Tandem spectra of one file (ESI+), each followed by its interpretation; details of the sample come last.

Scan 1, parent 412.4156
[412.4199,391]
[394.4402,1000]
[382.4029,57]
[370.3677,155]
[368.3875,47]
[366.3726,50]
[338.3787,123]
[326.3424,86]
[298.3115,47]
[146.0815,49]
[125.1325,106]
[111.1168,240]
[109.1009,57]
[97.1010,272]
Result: Low-mass fragments fit 125.1325 C9H17+, 111.1168 C8H15+, 109.1009 C8H13+, 97.1010 C7H13+. Eluted at 45.6 min.

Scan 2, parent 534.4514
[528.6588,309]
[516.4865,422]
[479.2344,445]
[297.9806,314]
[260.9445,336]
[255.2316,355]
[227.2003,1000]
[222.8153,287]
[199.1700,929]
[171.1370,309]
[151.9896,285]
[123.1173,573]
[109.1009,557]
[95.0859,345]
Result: Low-mass fragments fit 123.1173 C9H15+, 109.1009 C8H13+, 95.0859 C7H11+. Eluted at 45.8 min.

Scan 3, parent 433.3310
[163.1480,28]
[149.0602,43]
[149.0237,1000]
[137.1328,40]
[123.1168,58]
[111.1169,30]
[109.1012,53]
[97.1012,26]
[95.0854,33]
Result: Low-mass fragments fit 123.1168 C9H15+, 109.1012 C8H13+. Eluted at 45.8 min.

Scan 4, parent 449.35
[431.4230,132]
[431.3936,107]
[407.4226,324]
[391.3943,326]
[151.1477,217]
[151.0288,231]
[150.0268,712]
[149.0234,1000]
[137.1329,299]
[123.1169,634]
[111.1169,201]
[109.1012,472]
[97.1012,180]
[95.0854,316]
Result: Low-mass fragments fit 151.1477 C11H19+, 137.1329 C10H17+, 123.1169 C9H15+, 111.1169 C8H15+, 109.1012 C8H13+, 97.1012 C7H13+, 95.0854 C7H11+. Eluted at 45.9 min.

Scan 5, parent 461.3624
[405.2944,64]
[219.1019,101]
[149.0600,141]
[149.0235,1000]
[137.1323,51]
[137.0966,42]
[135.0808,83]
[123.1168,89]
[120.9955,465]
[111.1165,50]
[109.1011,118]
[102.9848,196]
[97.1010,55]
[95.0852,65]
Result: Low-mass fragments fit 137.1323 C10H17+, 135.0808 C9H11O+, 123.1168 C9H15+, 109.1011 C8H13+, 97.1010 C7H13+, 95.0852 C7H11+. Eluted at 45.9 min.

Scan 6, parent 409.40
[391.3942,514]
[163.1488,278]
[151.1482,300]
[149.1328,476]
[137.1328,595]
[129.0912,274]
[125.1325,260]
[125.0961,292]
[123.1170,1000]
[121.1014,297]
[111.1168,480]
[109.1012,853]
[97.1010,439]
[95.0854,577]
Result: Low-mass fragments fit 163.1488 C12H19+, 151.1482 C11H19+, 149.1328 C11H17+, 137.1328 C10H17+, 125.1325 C9H17+, 123.1170 C9H15+, 121.1014 C9H13+, 111.1168 C8H15+, 109.1012 C8H13+, 97.1010 C7H13+, 95.0854 C7H11+. Eluted at 46.0 min.

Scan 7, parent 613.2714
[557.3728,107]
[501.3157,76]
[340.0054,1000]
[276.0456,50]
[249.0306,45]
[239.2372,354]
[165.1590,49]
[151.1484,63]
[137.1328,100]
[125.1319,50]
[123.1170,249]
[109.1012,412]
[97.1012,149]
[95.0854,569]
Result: Low-mass fragments fit 151.1484 C11H19+, 137.1328 C10H17+, 123.1170 C9H15+, 109.1012 C8H13+, 97.1012 C7H13+, 95.0854 C7H11+. Eluted at 46.1 min.

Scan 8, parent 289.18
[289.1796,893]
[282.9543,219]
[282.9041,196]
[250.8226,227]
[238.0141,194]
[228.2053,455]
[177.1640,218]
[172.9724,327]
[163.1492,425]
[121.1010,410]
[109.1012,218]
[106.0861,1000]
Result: Low-mass fragments fit 163.1492 C12H19+, 121.1010 C9H13+, 109.1012 C8H13+. Eluted at 46.1 min.

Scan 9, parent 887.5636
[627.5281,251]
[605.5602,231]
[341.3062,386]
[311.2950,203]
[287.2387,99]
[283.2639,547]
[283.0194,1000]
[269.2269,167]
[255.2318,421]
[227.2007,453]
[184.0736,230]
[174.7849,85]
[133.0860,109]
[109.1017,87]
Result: Low-mass fragments fit 109.1017 C8H13+. Eluted at 46.2 min.

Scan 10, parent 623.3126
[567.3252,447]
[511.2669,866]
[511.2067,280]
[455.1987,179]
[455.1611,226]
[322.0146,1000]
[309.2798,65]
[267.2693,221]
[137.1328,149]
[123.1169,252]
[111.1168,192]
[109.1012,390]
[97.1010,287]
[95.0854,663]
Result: Low-mass fragments fit 137.1328 C10H17+, 123.1169 C9H15+, 111.1168 C8H15+, 109.1012 C8H13+, 97.1010 C7H13+, 95.0854 C7H11+. Eluted at 46.6 min.

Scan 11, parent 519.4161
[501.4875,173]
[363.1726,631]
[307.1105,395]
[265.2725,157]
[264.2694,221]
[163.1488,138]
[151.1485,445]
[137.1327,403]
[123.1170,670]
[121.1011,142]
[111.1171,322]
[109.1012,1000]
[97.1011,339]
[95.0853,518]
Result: Low-mass fragments fit 163.1488 C12H19+, 151.1485 C11H19+, 137.1327 C10H17+, 123.1170 C9H15+, 121.1011 C9H13+, 111.1171 C8H15+, 109.1012 C8H13+, 97.1011 C7H13+, 95.0853 C7H11+. Eluted at 46.6 min.

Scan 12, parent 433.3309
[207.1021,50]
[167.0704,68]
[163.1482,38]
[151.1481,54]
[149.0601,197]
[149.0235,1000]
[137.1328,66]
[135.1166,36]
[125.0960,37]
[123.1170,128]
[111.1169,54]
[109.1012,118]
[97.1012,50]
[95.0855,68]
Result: Low-mass fragments fit 151.1481 C11H19+, 137.1328 C10H17+, 123.1170 C9H15+, 111.1169 C8H15+, 109.1012 C8H13+, 95.0855 C7H11+. Eluted at 46.9 min.

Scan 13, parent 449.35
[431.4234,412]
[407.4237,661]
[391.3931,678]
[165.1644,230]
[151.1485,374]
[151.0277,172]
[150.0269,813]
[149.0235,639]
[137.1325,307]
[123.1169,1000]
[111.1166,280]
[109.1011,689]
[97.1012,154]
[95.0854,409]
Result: Low-mass fragments fit 165.1644 C12H21+, 151.1485 C11H19+, 137.1325 C10H17+, 123.1169 C9H15+, 111.1166 C8H15+, 109.1011 C8H13+, 97.1012 C7H13+, 95.0854 C7H11+. Eluted at 47.0 min.

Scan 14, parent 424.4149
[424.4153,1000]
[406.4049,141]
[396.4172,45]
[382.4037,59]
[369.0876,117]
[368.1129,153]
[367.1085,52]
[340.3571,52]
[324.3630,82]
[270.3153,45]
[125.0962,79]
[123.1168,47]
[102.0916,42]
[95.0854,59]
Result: Low-mass fragments fit 123.1168 C9H15+, 102.0916 C5H12NO+, 95.0854 C7H11+. Eluted at 47.0 min.

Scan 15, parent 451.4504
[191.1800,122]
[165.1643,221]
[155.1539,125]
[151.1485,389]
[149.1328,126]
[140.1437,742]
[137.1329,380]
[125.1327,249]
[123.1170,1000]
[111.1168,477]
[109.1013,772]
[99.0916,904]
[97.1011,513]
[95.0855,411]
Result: Low-mass fragments fit 165.1643 C12H21+, 155.1539 C9H19N2+, 151.1485 C11H19+, 149.1328 C11H17+, 140.1437 C9H18N+, 137.1329 C10H17+, 125.1327 C9H17+, 123.1170 C9H15+, 111.1168 C8H15+, 109.1013 C8H13+, 99.0916 C5H11N2+, 97.1011 C7H13+, 95.0855 C7H11+. Eluted at 47.0 min.

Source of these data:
Organism or sample type: Homo sapiens
MS platform: LTQ Orbitrap Velos
Material: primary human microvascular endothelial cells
Method: lipidomics, positive mode, HSS T3 column, LTQ Orbitrap Velos
Time: 36 h
Extract: MPLEx chloroform phase (lipids)
Treatment: mock infection
Project: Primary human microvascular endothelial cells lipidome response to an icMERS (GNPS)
